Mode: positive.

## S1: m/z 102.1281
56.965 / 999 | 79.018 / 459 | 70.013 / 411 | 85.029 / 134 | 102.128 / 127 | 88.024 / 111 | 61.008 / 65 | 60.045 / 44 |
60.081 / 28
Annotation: No formula scored well. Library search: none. Elutes at 7.1 min.

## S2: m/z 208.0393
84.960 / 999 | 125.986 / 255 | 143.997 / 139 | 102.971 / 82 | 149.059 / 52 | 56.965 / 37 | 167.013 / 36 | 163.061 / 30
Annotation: Reads as inorganic or metal-containing ion. Confidence 0.80. Elutes at 7.3 min.

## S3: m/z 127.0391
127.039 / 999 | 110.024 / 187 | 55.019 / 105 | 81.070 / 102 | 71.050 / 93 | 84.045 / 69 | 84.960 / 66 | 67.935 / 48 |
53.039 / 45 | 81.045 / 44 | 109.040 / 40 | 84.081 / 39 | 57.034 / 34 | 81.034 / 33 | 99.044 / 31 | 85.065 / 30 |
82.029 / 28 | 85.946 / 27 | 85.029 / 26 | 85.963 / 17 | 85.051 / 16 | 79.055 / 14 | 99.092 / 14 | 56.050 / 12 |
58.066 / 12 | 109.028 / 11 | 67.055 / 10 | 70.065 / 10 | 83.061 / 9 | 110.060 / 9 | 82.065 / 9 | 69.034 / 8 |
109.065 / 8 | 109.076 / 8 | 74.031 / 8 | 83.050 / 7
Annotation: Neutral losses: CO to 99.044, C2H2O to 85.029, CH2O2 to 81.034, C2H2O3 to 53.039. Fragments with one fitting formula: 109.028 C6H5O2+, 99.044 C5H7O2+, 85.029 C4H5O2+, 82.029 C4H4NO+, 81.045 C4H5N2+, 81.034 C5H5O+, 79.055 C6H7+, 71.050 C4H7O+. No formula scored well. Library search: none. Elutes at 7.3 min.

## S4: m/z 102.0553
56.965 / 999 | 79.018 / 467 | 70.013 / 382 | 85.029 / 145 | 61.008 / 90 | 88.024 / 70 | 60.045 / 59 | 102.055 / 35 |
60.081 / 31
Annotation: Ion formula probably C4H8NO2+. Much of the strong signal is not assigned to this ion. Elutes at 7.3 min.

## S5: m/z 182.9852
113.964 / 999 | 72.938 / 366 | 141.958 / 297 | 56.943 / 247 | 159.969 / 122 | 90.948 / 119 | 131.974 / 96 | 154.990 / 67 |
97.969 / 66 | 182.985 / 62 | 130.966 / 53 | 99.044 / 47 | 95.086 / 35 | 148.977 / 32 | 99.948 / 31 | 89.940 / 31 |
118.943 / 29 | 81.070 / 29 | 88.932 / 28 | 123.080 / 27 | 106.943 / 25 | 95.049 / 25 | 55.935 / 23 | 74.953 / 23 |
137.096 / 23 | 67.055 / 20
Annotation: Reads as inorganic or metal-containing ion. Confidence 0.80. Elutes at 7.3 min.

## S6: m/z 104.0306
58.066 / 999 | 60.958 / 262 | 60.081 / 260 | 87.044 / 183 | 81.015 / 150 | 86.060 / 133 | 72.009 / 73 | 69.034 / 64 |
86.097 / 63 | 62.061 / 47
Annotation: No formula scored well. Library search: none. Elutes at 7.4 min.

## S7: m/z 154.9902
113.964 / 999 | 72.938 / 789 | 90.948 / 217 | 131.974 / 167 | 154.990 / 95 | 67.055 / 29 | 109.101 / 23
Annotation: Reads as inorganic or metal-containing ion. Confidence 0.80. Elutes at 7.4 min.

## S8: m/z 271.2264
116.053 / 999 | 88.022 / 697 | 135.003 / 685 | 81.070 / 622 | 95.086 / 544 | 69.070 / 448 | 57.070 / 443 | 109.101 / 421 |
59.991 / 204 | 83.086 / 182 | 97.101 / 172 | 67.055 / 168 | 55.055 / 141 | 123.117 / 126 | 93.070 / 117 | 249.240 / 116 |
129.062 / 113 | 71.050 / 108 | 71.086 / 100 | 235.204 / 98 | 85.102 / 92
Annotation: Ion formula probably C16H31O3+. The call may need more than this one scan. Confidence 0.84. Elutes at 7.4 min.
Peak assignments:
- 123.117 C9H15+ loss of C7H16O3
- 109.101 C8H13+ loss of C8H18O3
- 97.101 C7H13+ loss of C9H18O3
- 95.086 C7H11+ loss of C9H20O3
- 93.070 C7H9+ loss of C9H22O3
- 85.102 C6H13+ loss of C10H18O3
- 83.086 C6H11+ loss of C10H20O3
- 81.070 C6H9+ loss of C10H22O3
- 71.086 C5H11+
- 71.050 C4H7O+
- 69.070 C5H9+
- 67.055 C5H7+
- 57.070 C4H9+
- 55.055 C4H7+

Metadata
MS platform: Q Exactive Plus
Sample: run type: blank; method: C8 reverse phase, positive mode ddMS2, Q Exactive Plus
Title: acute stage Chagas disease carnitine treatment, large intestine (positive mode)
